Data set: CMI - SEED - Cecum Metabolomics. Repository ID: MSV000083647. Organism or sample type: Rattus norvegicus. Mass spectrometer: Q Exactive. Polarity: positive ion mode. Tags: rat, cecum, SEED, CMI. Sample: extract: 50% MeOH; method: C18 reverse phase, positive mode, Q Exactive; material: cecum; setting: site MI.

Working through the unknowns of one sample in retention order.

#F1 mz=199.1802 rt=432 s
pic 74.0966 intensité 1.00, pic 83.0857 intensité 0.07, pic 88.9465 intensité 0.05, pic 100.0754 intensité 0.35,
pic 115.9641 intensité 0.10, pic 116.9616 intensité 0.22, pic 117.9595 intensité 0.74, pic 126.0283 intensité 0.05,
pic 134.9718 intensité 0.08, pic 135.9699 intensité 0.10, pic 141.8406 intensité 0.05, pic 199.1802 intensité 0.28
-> C11H23N2O+; most likely C11H22N2O as [M+H]+. No structure assigned. Likely class: Organic carbonic acids and derivatives.
Chance of each structure for C11H22N2O [M+H]+: 3-cyclohexyl-1,1-diethylurea, CCN(CC)C(=O)NC1CCCCC1 (0.49); none of these (0.51)
Peaks: 74.0966 = C4H12N+; 83.0857 = C6H11+; 100.0754 = C5H10NO+ loss of C6H13N; 199.1802 = C11H23N2O+ (precursor)

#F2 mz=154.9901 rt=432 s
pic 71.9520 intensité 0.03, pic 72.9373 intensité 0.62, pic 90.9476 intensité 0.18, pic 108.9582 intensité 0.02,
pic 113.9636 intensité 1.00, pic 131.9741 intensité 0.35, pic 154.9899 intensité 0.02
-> Reads as inorganic or metal-containing ion.

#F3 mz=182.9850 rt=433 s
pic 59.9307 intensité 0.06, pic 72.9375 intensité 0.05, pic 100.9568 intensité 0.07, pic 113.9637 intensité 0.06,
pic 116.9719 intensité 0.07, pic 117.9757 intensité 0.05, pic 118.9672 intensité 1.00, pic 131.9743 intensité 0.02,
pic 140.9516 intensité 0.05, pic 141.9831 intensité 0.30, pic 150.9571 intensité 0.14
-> Reads as inorganic or metal-containing ion.

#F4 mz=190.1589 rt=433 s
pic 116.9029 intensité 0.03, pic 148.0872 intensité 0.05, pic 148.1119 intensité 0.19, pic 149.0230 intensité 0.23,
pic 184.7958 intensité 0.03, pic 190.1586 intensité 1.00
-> Composition C13H20N+; not identified further.

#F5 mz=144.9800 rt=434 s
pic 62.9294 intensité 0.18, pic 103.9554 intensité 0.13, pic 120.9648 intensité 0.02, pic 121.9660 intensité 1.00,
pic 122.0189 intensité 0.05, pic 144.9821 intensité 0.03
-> Reads as inorganic or metal-containing ion.

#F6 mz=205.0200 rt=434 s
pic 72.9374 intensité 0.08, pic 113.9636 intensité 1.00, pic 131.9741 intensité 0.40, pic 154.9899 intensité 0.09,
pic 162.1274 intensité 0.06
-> Reads as inorganic or metal-containing ion.

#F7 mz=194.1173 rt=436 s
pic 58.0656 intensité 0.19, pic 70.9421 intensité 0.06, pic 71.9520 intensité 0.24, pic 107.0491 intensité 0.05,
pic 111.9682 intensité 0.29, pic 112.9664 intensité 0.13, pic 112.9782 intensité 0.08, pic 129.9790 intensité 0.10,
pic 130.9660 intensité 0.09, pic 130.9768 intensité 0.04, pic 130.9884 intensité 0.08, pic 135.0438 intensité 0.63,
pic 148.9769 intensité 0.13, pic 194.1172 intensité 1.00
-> C11H16NO2+; most likely C11H16NO2 as [M]+. No structure assigned.

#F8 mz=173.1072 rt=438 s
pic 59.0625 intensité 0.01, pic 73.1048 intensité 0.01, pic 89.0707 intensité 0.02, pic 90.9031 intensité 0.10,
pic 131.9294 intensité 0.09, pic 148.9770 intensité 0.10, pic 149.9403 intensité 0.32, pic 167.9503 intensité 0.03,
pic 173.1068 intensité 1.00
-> Reads as inorganic or metal-containing ion.

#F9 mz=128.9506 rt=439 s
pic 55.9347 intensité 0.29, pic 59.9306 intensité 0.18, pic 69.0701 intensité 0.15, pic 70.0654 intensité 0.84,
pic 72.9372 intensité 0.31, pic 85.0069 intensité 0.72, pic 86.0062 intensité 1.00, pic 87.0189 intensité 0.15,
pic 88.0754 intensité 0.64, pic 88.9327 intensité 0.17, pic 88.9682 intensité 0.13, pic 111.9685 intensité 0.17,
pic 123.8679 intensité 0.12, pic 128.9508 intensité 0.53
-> Likely iron adduct ion: FeC2H3NO2+. A better scan would help confirm this.

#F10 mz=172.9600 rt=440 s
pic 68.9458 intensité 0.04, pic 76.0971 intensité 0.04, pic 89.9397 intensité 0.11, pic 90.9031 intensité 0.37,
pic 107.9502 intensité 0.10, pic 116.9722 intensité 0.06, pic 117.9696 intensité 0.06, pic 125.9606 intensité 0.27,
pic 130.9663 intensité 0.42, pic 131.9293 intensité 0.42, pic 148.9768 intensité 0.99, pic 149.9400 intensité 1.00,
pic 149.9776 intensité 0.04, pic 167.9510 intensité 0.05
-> Reads as inorganic or metal-containing ion.

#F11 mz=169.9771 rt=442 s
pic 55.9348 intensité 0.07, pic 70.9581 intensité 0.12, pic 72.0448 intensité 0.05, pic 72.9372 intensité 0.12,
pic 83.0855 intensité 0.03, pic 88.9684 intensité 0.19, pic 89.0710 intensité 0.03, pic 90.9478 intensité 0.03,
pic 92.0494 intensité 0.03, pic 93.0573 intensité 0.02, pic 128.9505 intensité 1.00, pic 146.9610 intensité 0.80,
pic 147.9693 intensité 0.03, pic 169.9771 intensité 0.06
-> Reads as inorganic or metal-containing ion.

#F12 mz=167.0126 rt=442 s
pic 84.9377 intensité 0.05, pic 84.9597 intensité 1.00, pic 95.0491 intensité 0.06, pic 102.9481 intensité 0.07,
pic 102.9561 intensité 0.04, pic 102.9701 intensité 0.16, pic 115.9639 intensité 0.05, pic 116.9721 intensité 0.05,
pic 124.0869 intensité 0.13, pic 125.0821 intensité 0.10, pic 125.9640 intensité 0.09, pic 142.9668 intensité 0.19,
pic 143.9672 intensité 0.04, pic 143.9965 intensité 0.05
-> Reads as inorganic or metal-containing ion.

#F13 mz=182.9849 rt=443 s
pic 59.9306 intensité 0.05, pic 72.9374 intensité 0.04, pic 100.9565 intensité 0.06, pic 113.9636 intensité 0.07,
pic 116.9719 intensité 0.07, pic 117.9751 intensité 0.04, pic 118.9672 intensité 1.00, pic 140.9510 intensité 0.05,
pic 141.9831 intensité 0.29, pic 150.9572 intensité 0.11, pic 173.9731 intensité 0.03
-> Reads as inorganic or metal-containing ion.

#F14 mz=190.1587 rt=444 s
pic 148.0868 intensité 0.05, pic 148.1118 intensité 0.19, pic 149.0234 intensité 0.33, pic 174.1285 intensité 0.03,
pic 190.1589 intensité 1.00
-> Composition C13H20N+; not identified further.

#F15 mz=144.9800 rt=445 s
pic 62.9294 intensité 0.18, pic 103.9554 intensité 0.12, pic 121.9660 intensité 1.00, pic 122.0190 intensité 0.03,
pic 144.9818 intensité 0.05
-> Reads as inorganic or metal-containing ion. A better scan would help confirm this.
